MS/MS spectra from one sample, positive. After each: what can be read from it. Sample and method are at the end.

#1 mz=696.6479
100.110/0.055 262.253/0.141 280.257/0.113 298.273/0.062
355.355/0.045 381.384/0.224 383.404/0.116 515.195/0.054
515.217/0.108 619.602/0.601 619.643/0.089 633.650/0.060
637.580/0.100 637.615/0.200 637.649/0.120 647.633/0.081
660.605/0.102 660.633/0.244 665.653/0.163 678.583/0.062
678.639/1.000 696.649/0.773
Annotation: Likely formula C43H85NO5 ([M+H]+, ion C43H86NO5+). Likely class: Sphingolipids. A better scan would help confirm this. (p = 0.85). Eluted at 13.3 min.
Annotated peaks: 262.253: C18H32N+ | 298.273: C18H36NO2+ | 355.355: C23H47O2+ | 619.602: C41H79O3+ (C2H7NO2 lost) | 619.643: C42H83O2+ (CH3NO3 lost) | 637.580: C40H77O5+ (C3H9N lost) | 637.615: C41H81O4+ (C2H5NO lost) | 637.649: C42H85O3+ (CHNO2 lost) | 660.633: C43H82NO3+ (2 H2O lost) | 678.639: C43H84NO4+ (H2O lost) | 696.649: C43H86NO5+ (precursor)

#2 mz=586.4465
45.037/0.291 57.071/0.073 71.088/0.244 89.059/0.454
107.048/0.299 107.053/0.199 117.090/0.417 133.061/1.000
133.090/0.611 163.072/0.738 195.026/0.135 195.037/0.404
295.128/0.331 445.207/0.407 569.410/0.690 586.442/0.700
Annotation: Small ions: 89.059 C4H9O2+, 57.071 C4H9+. Possible markers: 89.059 (polyethylene glycol unit). Eluted at 13.4 min.

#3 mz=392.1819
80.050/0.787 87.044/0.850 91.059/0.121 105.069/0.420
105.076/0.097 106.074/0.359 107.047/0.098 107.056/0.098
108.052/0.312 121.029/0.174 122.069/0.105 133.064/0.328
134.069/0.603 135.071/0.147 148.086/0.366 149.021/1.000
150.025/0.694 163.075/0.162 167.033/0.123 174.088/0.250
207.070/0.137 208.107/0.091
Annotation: Small ions: 87.044 C4H7O2+, 80.050 C5H6N+. Eluted at 13.4 min.

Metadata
Source given for the study: unidentified soil organisms
Instrument: TripleTOF 5600
Study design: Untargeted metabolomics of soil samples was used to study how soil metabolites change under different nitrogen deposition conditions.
Method: positive mode, TripleTOF 5600
Material: soil
Data set: Nitrogen deposition soil samples
